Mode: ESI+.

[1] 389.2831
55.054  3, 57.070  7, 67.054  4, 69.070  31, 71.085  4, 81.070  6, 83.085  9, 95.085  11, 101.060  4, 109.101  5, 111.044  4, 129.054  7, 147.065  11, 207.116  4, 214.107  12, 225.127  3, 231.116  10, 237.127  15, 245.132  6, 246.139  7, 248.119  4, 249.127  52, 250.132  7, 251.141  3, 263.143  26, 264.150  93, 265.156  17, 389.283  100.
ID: Tentative composition C28H37O+. Another ion of the same compound would help confirm this. Retention 564 s.
Peaks: 389.283 C28H37O+ (precursor); 264.150 C19H20O+•; 263.143 C19H19O+; 249.127 C18H17O+; 245.132 C19H17+; 237.127 C17H17O+; 231.116 C18H15+; 207.116 C16H15+; 109.101 C8H13+; 95.085 C7H11+; 83.085 C6H11+; 81.070 C6H9+; 71.085 C5H11+; 69.070 C5H9+; 57.070 C4H9+

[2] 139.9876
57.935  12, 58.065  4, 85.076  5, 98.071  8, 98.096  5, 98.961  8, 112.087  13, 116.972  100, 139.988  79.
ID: Not annotated. Retention 565 s.

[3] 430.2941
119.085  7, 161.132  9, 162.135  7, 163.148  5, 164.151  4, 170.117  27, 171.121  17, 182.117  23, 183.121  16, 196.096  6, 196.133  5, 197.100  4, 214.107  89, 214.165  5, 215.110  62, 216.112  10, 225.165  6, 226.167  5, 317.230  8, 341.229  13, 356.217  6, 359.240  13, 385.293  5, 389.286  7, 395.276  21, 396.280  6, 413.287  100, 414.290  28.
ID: Tentative composition C26H40NO4+. Much of the strong signal is not assigned to this ion. Retention 567 s.

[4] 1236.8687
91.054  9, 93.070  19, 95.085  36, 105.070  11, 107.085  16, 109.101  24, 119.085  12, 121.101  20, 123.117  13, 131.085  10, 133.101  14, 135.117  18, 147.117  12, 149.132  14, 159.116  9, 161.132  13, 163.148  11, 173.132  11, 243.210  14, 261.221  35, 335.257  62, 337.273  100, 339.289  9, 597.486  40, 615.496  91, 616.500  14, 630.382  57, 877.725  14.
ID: By mass alone: 173.132 C13H17+, 163.148 C12H19+, 161.132 C12H17+, 159.116 C12H15+, 149.132 C11H17+, 147.117 C11H15+, 135.117 C10H15+, 133.101 C10H13+, 131.085 C10H11+, 123.117 C9H15+, 121.101 C9H13+, 119.085 C9H11+, 109.101 C8H13+, 107.085 C8H11+, 105.070 C8H9+, 95.085 C7H11+, 93.070 C7H9+, 91.054 C7H7+. Retention 570 s.

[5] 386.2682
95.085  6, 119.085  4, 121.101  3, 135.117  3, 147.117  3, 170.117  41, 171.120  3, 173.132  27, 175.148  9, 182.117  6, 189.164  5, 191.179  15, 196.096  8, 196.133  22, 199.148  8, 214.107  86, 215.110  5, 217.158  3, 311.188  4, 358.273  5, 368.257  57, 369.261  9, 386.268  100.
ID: Likely formula C24H35NO3 ([M+H]+, ion C24H36NO3+). Retention 572 s.
Peaks: 386.268 C24H36NO3+ (precursor); 368.257 C24H34NO2+; 358.273 C23H36NO2+; 199.148 C15H19+; 196.133 C11H18NO2+; 196.096 C10H14NO3+; 191.179 C14H23+; 189.164 C14H21+; 182.117 C10H16NO2+; 175.148 C13H19+; 173.132 C13H17+; 170.117 C9H16NO2+; 119.085 C9H11+; 95.085 C7H11+

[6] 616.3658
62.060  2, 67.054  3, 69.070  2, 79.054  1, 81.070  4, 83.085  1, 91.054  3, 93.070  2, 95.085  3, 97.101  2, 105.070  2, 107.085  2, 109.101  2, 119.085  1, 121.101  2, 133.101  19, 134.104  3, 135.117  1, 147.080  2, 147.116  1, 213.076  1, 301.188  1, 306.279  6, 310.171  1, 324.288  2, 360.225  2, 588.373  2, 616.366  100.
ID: Likely formula C30H51N5O7 ([M+Na]+, ion C30H51N5NaO7+). Class: Peptidomimetics. Another ion of the same compound would help confirm this. Retention 575 s.
Peaks: 616.366 C30H51N5NaO7+ (precursor); 588.373 C29H51N5NaO6+; 360.225 C18H31N3NaO3+; 310.171 C10H24N5O6+; 306.279 C20H36NO+; 147.116 C11H15+; 147.080 C10H11O+; 135.117 C10H15+; 133.101 C10H13+; 121.101 C9H13+; 119.085 C9H11+; 109.101 C8H13+; 107.085 C8H11+; 105.070 C8H9+; 97.101 C7H13+; 95.085 C7H11+; 93.070 C7H9+; 91.054 C7H7+; 83.085 C6H11+; 81.070 C6H9+; 79.054 C6H7+; 69.070 C5H9+; 67.054 C5H7+; 62.060 C2H8NO+

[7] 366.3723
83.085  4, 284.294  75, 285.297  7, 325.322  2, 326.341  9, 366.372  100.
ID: Tentatively N-cyclohexyloctadecanamide, CCCCCCCCCCCCCCCCCC(=O)NC1CCCCC1 or a related isomer (C24H47NO, [M+H]+). Retention 580 s.
Candidates for C24H47NO [M+H]+, with the chance of each: N-cyclohexyloctadecanamide, CCCCCCCCCCCCCCCCCC(=O)NC1CCCCC1 (64%); something else (36%)
Peaks: 366.372 C24H48NO+ (precursor); 326.341 C21H44NO+; 284.294 C18H38NO+; 83.085 C6H11+

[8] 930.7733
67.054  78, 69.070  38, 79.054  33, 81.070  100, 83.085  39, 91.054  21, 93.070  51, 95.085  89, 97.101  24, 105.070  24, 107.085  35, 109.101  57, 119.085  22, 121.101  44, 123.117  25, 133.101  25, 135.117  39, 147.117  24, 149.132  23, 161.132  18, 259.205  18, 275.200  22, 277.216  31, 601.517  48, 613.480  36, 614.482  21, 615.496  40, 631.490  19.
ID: Likely formula C57H100O8 ([M+NH4]+, ion C57H104NO8+). Retention 581 s.
Peaks: 615.496 C39H67O5+; 613.480 C39H65O5+; 601.517 C39H69O4+; 277.216 C18H29O2+; 275.200 C18H27O2+; 259.205 C18H27O+; 161.132 C12H17+; 149.132 C11H17+; 147.117 C11H15+; 135.117 C10H15+; 133.101 C10H13+; 123.117 C9H15+; 121.101 C9H13+; 119.085 C9H11+; 109.101 C8H13+; 107.085 C8H11+; 105.070 C8H9+; 97.101 C7H13+; 95.085 C7H11+; 93.070 C7H9+; 91.054 C7H7+; 83.085 C6H11+; 81.070 C6H9+; 79.054 C6H7+; 69.070 C5H9+; 67.054 C5H7+

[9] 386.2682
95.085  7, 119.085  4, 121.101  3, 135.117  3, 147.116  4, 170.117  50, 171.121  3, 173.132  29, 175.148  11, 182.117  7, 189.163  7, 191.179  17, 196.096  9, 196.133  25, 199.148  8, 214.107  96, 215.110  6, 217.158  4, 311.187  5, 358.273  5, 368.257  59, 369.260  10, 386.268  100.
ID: Likely formula C24H35NO3 ([M+H]+, ion C24H36NO3+). Retention 583 s.
Peaks: 386.268 C24H36NO3+ (precursor); 368.257 C24H34NO2+; 358.273 C23H36NO2+; 217.158 C15H21O+; 199.148 C15H19+; 196.133 C11H18NO2+; 196.096 C10H14NO3+; 191.179 C14H23+; 189.163 C14H21+; 182.117 C10H16NO2+; 175.148 C13H19+; 173.132 C13H17+; 170.117 C9H16NO2+; 147.116 C11H15+; 119.085 C9H11+; 95.085 C7H11+

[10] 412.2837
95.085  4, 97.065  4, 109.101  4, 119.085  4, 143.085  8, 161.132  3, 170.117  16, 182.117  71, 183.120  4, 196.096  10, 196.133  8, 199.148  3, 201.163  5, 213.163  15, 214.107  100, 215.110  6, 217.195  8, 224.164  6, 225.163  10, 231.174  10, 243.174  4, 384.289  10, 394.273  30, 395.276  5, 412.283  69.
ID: The ion is C26H38NO3+. Class: Prenol lipids. Retention 584 s.
Peaks: 412.283 C26H38NO3+ (precursor); 394.273 C26H36NO2+; 384.289 C25H38NO2+; 231.174 C16H23O+; 225.163 C17H21+; 224.164 C13H22NO2+; 217.195 C16H25+; 213.163 C16H21+; 201.163 C15H21+; 196.133 C11H18NO2+; 196.096 C10H14NO3+; 182.117 C10H16NO2+; 170.117 C9H16NO2+; 143.085 C11H11+; 119.085 C9H11+

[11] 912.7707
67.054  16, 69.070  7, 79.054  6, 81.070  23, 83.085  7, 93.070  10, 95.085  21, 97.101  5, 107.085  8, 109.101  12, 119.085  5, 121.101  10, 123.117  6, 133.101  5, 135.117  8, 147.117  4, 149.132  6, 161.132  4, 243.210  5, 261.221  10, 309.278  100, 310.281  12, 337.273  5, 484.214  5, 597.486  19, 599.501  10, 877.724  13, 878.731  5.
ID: By mass alone: 149.132 C11H17+, 135.117 C10H15+, 133.101 C10H13+, 123.117 C9H15+, 121.101 C9H13+, 109.101 C8H13+, 107.085 C8H11+, 95.085 C7H11+, 93.070 C7H9+, 83.085 C6H11+, 81.070 C6H9+, 79.054 C6H7+, 69.070 C5H9+, 67.054 C5H7+. Retention 585 s.

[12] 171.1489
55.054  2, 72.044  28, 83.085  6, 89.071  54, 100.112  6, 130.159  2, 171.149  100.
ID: Likely formula C9H18N2O ([M+H]+, ion C9H19N2O+). Retention 585 s.
Candidates for C9H18N2O [M+H]+, with the chance of each: 3-Cyclohexyl-1,1-dimethylurea, CN(C)C(=O)NC1CCCCC1 (28%); something else (72%)
Peaks: 171.149 C9H19N2O+ (precursor); 100.112 C6H14N+; 89.071 C3H9N2O+; 83.085 C6H11+; 72.044 C3H6NO+

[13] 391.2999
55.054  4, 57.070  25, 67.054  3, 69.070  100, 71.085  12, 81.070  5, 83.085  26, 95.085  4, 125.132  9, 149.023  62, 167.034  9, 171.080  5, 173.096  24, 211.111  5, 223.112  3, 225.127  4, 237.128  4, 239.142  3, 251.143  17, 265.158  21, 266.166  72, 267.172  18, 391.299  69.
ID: By mass alone: 125.132 C9H17+, 83.085 C6H11+, 71.085 C5H11+, 69.070 C5H9+, 57.070 C4H9+. Retention 585 s.

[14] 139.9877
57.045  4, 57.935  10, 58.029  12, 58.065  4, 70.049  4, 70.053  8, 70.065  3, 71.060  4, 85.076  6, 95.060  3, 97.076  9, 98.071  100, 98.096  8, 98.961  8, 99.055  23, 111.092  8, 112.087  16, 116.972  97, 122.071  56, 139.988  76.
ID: No confident match or formula. Retention 588 s.

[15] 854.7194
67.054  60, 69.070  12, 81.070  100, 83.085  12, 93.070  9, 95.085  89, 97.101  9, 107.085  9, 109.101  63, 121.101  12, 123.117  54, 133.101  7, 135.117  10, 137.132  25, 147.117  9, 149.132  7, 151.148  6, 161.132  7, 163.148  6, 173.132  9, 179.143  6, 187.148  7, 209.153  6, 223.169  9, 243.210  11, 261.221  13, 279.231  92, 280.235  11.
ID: By mass alone: 173.132 C13H17+, 163.148 C12H19+, 161.132 C12H17+, 151.148 C11H19+, 149.132 C11H17+, 147.117 C11H15+, 137.132 C10H17+, 135.117 C10H15+, 133.101 C10H13+, 123.117 C9H15+, 121.101 C9H13+, 109.101 C8H13+, 107.085 C8H11+, 97.101 C7H13+, 95.085 C7H11+, 93.070 C7H9+, 83.085 C6H11+, 81.070 C6H9+, 69.070 C5H9+, 67.054 C5H7+. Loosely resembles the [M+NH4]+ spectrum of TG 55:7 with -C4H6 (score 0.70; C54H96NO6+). Retention 594 s.

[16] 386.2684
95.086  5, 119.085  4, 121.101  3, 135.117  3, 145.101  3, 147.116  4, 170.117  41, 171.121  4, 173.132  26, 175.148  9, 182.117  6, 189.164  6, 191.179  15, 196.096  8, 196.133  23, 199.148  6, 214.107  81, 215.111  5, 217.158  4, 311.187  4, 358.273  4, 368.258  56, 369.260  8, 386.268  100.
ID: Likely formula C24H35NO3 ([M+H]+, ion C24H36NO3+). Retention 595 s.
Peaks: 386.268 C24H36NO3+ (precursor); 368.258 C24H34NO2+; 358.273 C23H36NO2+; 217.158 C15H21O+; 199.148 C15H19+; 196.133 C11H18NO2+; 196.096 C10H14NO3+; 191.179 C14H23+; 189.164 C14H21+; 182.117 C10H16NO2+; 175.148 C13H19+; 173.132 C13H17+; 170.117 C9H16NO2+; 147.116 C11H15+; 119.085 C9H11+; 95.086 C7H11+

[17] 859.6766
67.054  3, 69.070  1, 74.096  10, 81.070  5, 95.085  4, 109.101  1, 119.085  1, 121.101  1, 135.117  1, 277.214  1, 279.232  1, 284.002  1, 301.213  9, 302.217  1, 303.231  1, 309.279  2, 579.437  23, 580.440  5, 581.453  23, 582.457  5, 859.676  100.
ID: Tentative composition C54H92NaO6+. Retention 595 s.
Peaks: 859.676 C54H92NaO6+ (precursor); 581.453 C36H62NaO4+; 579.437 C36H60NaO4+; 303.231 C20H31O2+; 301.213 C18H30NaO2+; 279.232 C18H31O2+; 121.101 C9H13+; 109.101 C8H13+; 95.085 C7H11+; 81.070 C6H9+; 69.070 C5H9+; 67.054 C5H7+

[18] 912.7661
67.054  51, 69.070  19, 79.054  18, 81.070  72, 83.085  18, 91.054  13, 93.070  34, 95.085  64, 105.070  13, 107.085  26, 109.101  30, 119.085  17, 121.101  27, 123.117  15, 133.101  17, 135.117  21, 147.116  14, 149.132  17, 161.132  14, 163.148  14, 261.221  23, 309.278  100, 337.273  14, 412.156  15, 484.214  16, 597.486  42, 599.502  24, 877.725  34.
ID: Tentative composition C57H102NO7+. Retention 596 s.
Peaks: 877.725 C57H97O6+; 599.502 C39H67O4+; 597.486 C39H65O4+; 337.273 C21H37O3+; 309.278 C20H37O2+; 261.221 C18H29O+; 163.148 C12H19+; 161.132 C12H17+; 149.132 C11H17+; 147.116 C11H15+; 135.117 C10H15+; 133.101 C10H13+; 123.117 C9H15+; 121.101 C9H13+; 119.085 C9H11+; 109.101 C8H13+; 107.085 C8H11+; 105.070 C8H9+; 95.085 C7H11+; 93.070 C7H9+; 91.054 C7H7+; 83.085 C6H11+; 81.070 C6H9+; 79.054 C6H7+; 69.070 C5H9+; 67.054 C5H7+

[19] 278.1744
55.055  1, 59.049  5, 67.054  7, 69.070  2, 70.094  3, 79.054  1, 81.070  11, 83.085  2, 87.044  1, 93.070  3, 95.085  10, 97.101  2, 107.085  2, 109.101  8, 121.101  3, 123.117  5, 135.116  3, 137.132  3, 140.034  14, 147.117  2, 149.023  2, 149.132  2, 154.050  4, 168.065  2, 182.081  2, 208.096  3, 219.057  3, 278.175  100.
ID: Likely formula C16H23NO3 ([M+H]+, ion C16H24NO3+). Retention 599 s.
Candidates for C16H23NO3 [M+H]+, with the chance of each: Cordypyridone B, C=CC1(C)CC(C)CC(C)C1c1c(O)ccn(O)c1=O (33%); CC1CC(C)C2c3c(ccn(O)c3=O)OC(C)C2(C)C1 (16%); C=CCC1CC(C)CC(C)C1c1c(O)ccn(O)c1=O (12%); Hypocrellutin A, CC1CC(C)C2c3c(ccn(O)c3=O)OC(C)(C1)C2C (10%); something else (29%)
Peaks: 278.175 C16H24NO3+ (precursor); 208.096 C11H14NO3+; 182.081 C9H12NO3+; 168.065 C8H10NO3+; 154.050 C7H8NO3+; 149.132 C11H17+; 149.023 C8H5O3+; 147.117 C11H15+; 140.034 C6H6NO3+; 137.132 C10H17+; 135.116 C10H15+; 123.117 C9H15+; 121.101 C9H13+; 109.101 C8H13+; 107.085 C8H11+; 97.101 C7H13+; 95.085 C7H11+; 93.070 C7H9+; 87.044 C4H7O2+; 83.085 C6H11+; 81.070 C6H9+; 79.054 C6H7+; 69.070 C5H9+; 67.054 C5H7+; 59.049 C3H7O+; 55.055 C4H7+

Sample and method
Source: Alternaria
MS platform: Q Exactive
Method: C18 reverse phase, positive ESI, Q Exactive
Time: 3 weeks
Extract: ethyl acetate
Material: fungal culture extract
Study: Chemical and Genetic Fungal Diversity
Accession: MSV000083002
